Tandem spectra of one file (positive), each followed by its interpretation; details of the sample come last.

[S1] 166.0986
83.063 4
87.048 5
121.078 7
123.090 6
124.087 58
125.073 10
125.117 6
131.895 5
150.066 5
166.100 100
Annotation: Losses from the precursor: C2H2O to 124.087, CH3NO to 121.078. Small ions: 124.087 C6H10N3+. Observed at 13.8 min.

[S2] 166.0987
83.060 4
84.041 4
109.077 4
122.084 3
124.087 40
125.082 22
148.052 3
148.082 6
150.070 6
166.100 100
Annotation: Small ions: 124.087 C6H10N3+, 109.077 C6H9N2+, 83.060 C4H7N2+. Observed at 13.8 min.

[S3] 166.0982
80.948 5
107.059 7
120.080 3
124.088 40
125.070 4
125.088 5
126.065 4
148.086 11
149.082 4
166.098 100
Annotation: Tentative composition C8H12N3O+. Observed at 13.8 min.

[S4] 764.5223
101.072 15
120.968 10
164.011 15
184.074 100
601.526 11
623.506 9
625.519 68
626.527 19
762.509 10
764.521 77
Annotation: The ion is C41H76NNaO8P+. Another ion of the same compound would help confirm this. Observed at 13.8 min.

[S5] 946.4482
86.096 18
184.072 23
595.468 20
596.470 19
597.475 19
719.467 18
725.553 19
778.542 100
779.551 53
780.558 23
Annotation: Small ions: 86.096 C5H12N+. Observed at 13.8 min.

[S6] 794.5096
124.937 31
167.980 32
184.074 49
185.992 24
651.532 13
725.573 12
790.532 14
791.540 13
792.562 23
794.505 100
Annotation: Unassigned. Observed at 13.9 min.

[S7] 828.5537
86.096 11 C5H12N+
125.000 16 C2H6O4P+
146.981 10
184.074 100 C5H15NO4P+
185.079 11
305.989 13
645.480 17
825.488 15
826.478 26
828.551 45 C48H79NO8P+ (precursor)
Annotation: Likely formula C48H78NO8P ([M+H]+, ion C48H79NO8P+). Class: Glycerophospholipids. Confidence 0.85. Observed at 13.9 min.

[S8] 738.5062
149.133 5 C11H17+
164.009 10 C2H8NNaO4P+
313.277 7
575.498 11
597.494 5
601.518 100 C37H70NaO4+ loss of C2H4NO4P
602.525 9
696.450 7
736.524 5
738.505 27 C39H74NNaO8P+ (precursor)
Annotation: Tentative composition C39H74NNaO8P+. Confidence 0.56. Observed at 13.9 min.

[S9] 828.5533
86.098 8 C5H12N+
124.998 6
146.982 8
184.074 100 C5H15NO4P+
305.979 14
645.486 18 C36H70O7P+ loss of C12H9NO
810.593 7
811.603 8
825.474 14
828.554 37 C48H79NO8P+ (precursor)
Annotation: Probably PC 40:9, C48H78NO8P, as [M+H]+. Confidence 0.84. Observed at 13.9 min.

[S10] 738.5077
83.089 7
95.086 7 C7H11+
107.085 10 C8H11+
109.100 10
120.963 6
164.009 9
575.505 11 C37H67O4+ loss of C4H6NO4P
599.504 10 C39H67O4+ loss of C2H6NO4P
601.522 100 C39H69O4+ loss of C2H4NO4P
602.521 15
Annotation: Tentative composition C41H73NO8P+. Class: Glycerophospholipids. This scan alone may not settle the call. Confidence 0.85. Observed at 13.9 min.

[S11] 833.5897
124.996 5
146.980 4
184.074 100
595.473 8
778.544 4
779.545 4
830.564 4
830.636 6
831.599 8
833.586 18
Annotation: Probably PC 40:7, C48H82NO8P, as [M+H]+. The selected precursor is its M+1 isotope peak. Confidence 0.76. Observed at 13.9 min.

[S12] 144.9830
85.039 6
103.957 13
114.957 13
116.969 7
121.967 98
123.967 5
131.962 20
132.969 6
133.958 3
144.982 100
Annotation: Likely inorganic or metal-containing ion. Confidence 0.80. Observed at 14.0 min.

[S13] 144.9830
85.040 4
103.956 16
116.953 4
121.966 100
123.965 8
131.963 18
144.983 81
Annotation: Likely inorganic or metal-containing ion. Confidence 0.80. Observed at 14.0 min.

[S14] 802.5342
86.096 10 C5H12N+
125.000 8
146.981 8
184.075 100
185.075 4
264.270 4 C18H34N+
597.496 5
619.475 11
639.502 4
802.534 25 C44H78NNaO8P+ (precursor)
Annotation: The ion is C44H78NNaO8P+. This scan alone may not settle the call. Confidence 0.92. Observed at 14.0 min.

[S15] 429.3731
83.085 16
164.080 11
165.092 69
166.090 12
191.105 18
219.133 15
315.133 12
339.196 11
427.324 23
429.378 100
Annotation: Small ions: 165.092 C10H13O2+, 83.085 C6H11+. Observed at 14.0 min.

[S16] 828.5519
86.098 23 C5H12N+
146.982 19
184.075 100 C5H15NO4P+
185.079 11
306.991 12
645.485 22
646.488 15 C42H64NO4+ loss of C6H15O4P
810.602 12
825.484 10
828.555 46 C48H79NO8P+ (precursor)
Annotation: Probably PC 40:9, C48H78NO8P, as [M+H]+. Confidence 0.74. Observed at 14.0 min.

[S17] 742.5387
95.085 10 C7H11+
109.102 6 C8H13+
121.101 7 C9H13+
123.116 8 C9H15+
164.007 8
601.519 100 C39H69O4+ loss of C2H8NO4P
602.524 36
603.509 7
739.507 7
742.539 31 C41H77NO8P+ (precursor)
Annotation: The ion is C41H77NO8P+. Class: Glycerophospholipids. This scan alone may not settle the call. Confidence 0.97. Observed at 14.0 min.

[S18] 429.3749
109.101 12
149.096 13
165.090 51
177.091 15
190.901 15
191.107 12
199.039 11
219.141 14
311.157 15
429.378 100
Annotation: Small ions: 109.101 C8H13+. Observed at 14.0 min.

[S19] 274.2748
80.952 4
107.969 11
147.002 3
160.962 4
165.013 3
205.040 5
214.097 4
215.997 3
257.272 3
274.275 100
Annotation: Tentative composition C16H36NO2+. This scan alone may not settle the call. Observed at 14.0 min.

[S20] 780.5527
86.096 4 C5H12N+
125.000 5 C2H6O4P+
146.983 5
184.074 100 C5H15NO4P+
185.076 5
573.490 4
693.999 6
736.038 4
778.534 32
780.552 35 C44H79NO8P+ (precursor)
Annotation: Likely formula C44H78NO8P ([M+H]+, ion C44H79NO8P+). Class: Glycerophospholipids. This scan alone may not settle the call. Confidence 0.78. Observed at 14.1 min.

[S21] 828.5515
86.096 8 C5H12N+
104.105 6
146.982 12
165.111 7
184.074 100 C5H15NO4P+
206.055 6
645.492 6
769.488 6
810.602 10
828.549 34 C48H79NO8P+ (precursor)
Annotation: Likely formula C48H78NO8P ([M+H]+, ion C48H79NO8P+). Class: Glycerophospholipids. This scan alone may not settle the call. Confidence 0.81. Observed at 14.1 min.

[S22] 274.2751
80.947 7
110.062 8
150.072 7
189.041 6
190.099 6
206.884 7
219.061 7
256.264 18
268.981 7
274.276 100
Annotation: The ion is C16H36NO2+. Observed at 14.1 min.

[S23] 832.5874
125.002 13
146.984 7 C4H4O4P+
184.073 100 C5H15NO4P+
595.460 10
639.493 8 C41H68O3P+ loss of C7H15NO5
828.537 10
829.559 26
830.560 10
830.650 9
832.589 31 C48H83NO8P+ (precursor)
Annotation: Probably PC 40:7, C48H82NO8P, as [M+H]+. Confidence 0.76. Observed at 14.1 min.

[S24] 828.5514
86.096 15 C5H12N+
146.980 10
167.981 6
184.074 100 C5H15NO4P+
305.986 10
645.486 11
769.479 6 C45H70O8P+ loss of C3H9N
825.483 9
826.498 15
828.558 32 C48H79NO8P+ (precursor)
Annotation: Likely formula C48H78NO8P ([M+H]+, ion C48H79NO8P+). Class: Glycerophospholipids. This scan alone may not settle the call. Confidence 0.82. Observed at 14.1 min.

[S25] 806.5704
86.096 10 C5H12N+
125.000 7 C2H6O4P+
146.984 20 C4H4O4P+
184.073 100 C5H15NO4P+
185.079 11
621.481 9
802.547 7
803.540 16
804.555 50
806.571 42 C46H81NO8P+ (precursor)
Annotation: Likely formula C46H80NO8P ([M+H]+, ion C46H81NO8P+). Class: Glycerophospholipids. Confidence 0.89. Observed at 14.1 min.

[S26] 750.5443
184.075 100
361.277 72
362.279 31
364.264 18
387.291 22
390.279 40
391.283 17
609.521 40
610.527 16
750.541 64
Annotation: The ion is C43H77NO7P+. Observed at 14.2 min.

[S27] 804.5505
86.097 7 C5H12N+
125.000 13 C2H6O4P+
146.984 26
184.074 100 C5H15NO4P+
185.079 8
599.502 12 C39H67O4+
621.486 11
745.486 5 C43H70O8P+ loss of C3H9N
802.531 25
804.553 66 C46H79NO8P+ (precursor)
Annotation: Likely formula C46H78NO8P ([M+H]+, ion C46H79NO8P+). Class: Glycerophospholipids. This scan alone may not settle the call. Confidence 0.81. Observed at 14.2 min.

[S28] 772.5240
120.966 23
164.007 15
184.073 100 C9H12O4+•
185.080 18 C9H13O4+
595.470 15 C32H68O7P+ loss of C13H7N
631.501 16
768.489 15
768.566 19
769.557 34
772.526 98 C45H75NO7P+ (precursor)
Annotation: Tentative composition C45H75NO7P+. This scan alone may not settle the call. Confidence 0.72. Observed at 14.3 min.

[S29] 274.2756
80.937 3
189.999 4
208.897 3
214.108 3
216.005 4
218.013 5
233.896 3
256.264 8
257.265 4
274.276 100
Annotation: Tentative composition C16H36NO2+. Observed at 14.3 min.

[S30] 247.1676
80.947 9
124.088 100 C6H10N3+ loss of C6H9N3
125.090 13
148.091 5
154.066 4
190.058 4
204.123 8
206.138 11
206.993 6
247.167 33 C12H19N6+ (precursor)
Annotation: The ion is C12H19N6+. This scan alone may not settle the call. Confidence 0.96. Observed at 14.3 min.

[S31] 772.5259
95.087 10
120.968 9
146.985 12 C4H4O4P+
164.010 10
176.992 8
184.074 100 C5H15NO4P+
693.990 13
768.549 17
769.567 17
772.525 64 C45H75NO7P+ (precursor)
Annotation: Tentative composition C45H75NO7P+. This scan alone may not settle the call. Confidence 0.73. Observed at 14.3 min.

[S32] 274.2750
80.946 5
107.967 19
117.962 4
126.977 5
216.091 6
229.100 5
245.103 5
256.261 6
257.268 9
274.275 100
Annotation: Tentative composition C16H36NO2+. This scan alone may not settle the call. Observed at 14.3 min.

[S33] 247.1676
80.947 6
124.088 100 C6H10N3+ loss of C6H9N3
125.091 18
147.918 4
165.115 7
206.137 6
247.169 27 C12H19N6+ (precursor)
Annotation: The ion is C12H19N6+. This scan alone may not settle the call. Confidence 0.96. Observed at 14.3 min.

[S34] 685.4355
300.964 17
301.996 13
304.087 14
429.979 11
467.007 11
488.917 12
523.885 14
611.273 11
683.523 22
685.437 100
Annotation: The ion is C42H63NaO4P+. Another ion of the same compound would help confirm this. Observed at 14.3 min.

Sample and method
Source: Homo sapiens
Mass spectrometer: maXis 4G
Preparation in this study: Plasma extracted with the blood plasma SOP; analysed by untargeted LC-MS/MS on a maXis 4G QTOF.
Material: blood plasma
Clinical group: liver cirrhosis
Study: Nobel twin study blood plasma
